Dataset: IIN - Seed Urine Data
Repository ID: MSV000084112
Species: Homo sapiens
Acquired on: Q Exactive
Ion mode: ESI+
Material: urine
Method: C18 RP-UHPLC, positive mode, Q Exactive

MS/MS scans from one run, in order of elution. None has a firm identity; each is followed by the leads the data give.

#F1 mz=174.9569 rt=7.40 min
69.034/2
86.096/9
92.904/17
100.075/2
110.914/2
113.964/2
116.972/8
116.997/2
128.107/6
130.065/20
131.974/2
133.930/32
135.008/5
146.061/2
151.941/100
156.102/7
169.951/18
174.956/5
Likely inorganic or metal-containing ion. A better scan would help confirm this.

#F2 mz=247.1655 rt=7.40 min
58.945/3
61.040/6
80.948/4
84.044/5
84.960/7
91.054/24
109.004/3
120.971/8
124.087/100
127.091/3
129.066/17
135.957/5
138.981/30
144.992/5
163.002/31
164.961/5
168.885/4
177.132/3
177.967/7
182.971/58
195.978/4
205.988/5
Tentative composition C11H23N2O4+. The call may need more than this one scan.

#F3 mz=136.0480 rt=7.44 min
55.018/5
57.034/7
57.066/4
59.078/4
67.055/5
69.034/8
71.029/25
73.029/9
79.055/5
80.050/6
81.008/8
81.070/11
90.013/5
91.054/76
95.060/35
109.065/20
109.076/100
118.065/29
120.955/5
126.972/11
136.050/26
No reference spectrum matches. No confident formula. Low-mass fragments fit 81.070 C6H9+, 73.029 C3H5O2+, 69.034 C4H5O+, 57.034 C3H5O+.

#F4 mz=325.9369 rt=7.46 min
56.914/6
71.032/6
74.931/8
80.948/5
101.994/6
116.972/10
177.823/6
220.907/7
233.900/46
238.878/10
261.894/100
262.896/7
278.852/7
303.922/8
Likely inorganic or metal-containing ion.

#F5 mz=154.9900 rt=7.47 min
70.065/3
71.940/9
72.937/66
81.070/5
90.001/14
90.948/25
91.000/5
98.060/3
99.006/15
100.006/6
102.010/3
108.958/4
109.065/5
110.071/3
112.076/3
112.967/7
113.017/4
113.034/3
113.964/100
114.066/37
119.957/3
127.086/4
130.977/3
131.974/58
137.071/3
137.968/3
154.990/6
Probably not a sample metabolite as such: iron adduct ion, FeC4H7N2O+.

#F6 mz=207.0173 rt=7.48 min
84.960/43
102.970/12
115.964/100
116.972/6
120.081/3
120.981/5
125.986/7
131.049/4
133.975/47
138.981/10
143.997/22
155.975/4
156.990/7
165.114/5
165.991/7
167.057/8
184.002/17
Likely inorganic or metal-containing ion.

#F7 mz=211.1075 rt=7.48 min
68.050/1
70.065/21 C4H8N+ (C6H7NO3 lost)
86.060/16 C4H8NO+ (C6H7NO2 lost)
98.060/6 C5H8NO+ (C5H7NO2 lost)
114.055/5 C5H8NO2+ (C5H7NO lost)
119.957/2
164.082/1
194.094/1
211.108/100 C10H15N2O3+ precursor
Tentatively Cyclic-Pro-hyp, O=C1C2CC(O)CN2C(=O)C2CCCN12 or a related isomer (C10H14N2O3, [M+H]+).
Possible structures for C10H14N2O3 [M+H]+ (probability): Cyclic-Pro-hyp, O=C1C2CC(O)CN2C(=O)C2CCCN12, p=0.61; none of these, p=0.39

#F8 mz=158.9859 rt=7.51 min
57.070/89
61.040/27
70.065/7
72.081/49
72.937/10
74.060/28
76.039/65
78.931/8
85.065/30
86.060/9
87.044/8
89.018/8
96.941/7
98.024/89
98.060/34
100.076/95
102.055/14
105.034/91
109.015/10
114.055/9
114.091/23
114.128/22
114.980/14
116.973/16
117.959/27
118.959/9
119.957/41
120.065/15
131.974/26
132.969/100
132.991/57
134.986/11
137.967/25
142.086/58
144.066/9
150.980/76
Likely inorganic or metal-containing ion. A better scan would help confirm this.

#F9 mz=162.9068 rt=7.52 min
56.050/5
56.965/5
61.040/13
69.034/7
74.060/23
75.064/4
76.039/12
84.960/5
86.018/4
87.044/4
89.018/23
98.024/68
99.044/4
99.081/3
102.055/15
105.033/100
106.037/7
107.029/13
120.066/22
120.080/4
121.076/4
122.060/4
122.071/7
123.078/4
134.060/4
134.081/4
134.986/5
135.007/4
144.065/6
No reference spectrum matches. No confident formula.

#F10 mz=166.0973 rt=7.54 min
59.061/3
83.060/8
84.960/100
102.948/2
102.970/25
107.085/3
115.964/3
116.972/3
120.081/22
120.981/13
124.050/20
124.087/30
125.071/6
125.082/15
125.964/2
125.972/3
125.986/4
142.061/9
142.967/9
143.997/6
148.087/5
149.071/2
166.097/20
Tentative composition C8H12N3O+. A better scan would help confirm this. Much of the strong signal is not assigned to this ion.

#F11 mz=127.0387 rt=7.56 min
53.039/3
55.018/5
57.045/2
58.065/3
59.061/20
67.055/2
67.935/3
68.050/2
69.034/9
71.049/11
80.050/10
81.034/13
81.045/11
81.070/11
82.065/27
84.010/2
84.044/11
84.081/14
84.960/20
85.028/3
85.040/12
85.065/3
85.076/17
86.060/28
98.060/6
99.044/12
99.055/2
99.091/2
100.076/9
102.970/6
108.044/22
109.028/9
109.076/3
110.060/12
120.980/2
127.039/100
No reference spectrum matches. No confident formula. Mass differences fit H2O to 109.028, CO to 99.044, CH2O2 to 81.034. Low-mass fragments fit 109.028 C6H5O2+, 99.044 C5H7O2+, 85.040 C3H5N2O+, 85.028 C4H5O2+, 81.045 C4H5N2+, 81.034 C5H5O+, 71.049 C4H7O+, 69.034 C4H5O+, 67.055 C5H7+, 57.045 C2H5N2+, 55.018 C3H3O+, 53.039 C4H5+.

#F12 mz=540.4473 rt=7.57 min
89.060/100
107.964/7
133.086/70
134.914/6
177.113/10
262.133/8
327.201/28 C14H31O8+
497.274/7
Tentatively CCCCCCCCCCCCCCOCCOCCOCCOCCOCCOCCOCCO or a related isomer (C28H58O8, [M+NH4]+). Likely class: Organooxygen compounds.
Possible structures for C28H58O8 [M+NH4]+ (probability): CCCCCCCCCCCCCCOCCOCCOCCOCCOCCOCCOCCO, p=0.60; none of these, p=0.40

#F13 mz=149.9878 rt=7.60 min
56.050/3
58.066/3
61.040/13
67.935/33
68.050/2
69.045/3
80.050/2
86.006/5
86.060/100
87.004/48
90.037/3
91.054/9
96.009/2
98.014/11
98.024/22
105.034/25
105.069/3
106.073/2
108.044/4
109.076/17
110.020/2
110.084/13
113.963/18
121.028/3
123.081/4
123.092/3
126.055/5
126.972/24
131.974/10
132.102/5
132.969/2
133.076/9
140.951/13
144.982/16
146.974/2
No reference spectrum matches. No confident formula.

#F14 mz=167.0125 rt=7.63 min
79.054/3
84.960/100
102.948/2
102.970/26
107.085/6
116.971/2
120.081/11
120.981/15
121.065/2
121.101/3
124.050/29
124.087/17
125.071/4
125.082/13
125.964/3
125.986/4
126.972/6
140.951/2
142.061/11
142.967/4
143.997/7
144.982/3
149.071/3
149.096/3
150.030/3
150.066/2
Likely inorganic or metal-containing ion. A better scan would help confirm this.

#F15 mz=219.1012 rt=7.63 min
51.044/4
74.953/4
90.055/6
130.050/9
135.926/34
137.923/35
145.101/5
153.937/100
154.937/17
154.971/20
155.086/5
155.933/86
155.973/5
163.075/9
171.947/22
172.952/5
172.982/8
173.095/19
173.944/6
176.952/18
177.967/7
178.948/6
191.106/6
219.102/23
Tentative composition C13H15O3+. The call may need more than this one scan. Much of the strong signal is not assigned to this ion.

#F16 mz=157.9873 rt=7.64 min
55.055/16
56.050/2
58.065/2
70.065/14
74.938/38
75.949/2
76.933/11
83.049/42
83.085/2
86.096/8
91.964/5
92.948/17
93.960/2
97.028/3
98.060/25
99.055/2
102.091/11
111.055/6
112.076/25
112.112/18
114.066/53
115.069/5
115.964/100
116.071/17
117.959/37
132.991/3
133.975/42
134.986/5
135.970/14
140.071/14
Likely inorganic or metal-containing ion. A better scan would help confirm this.
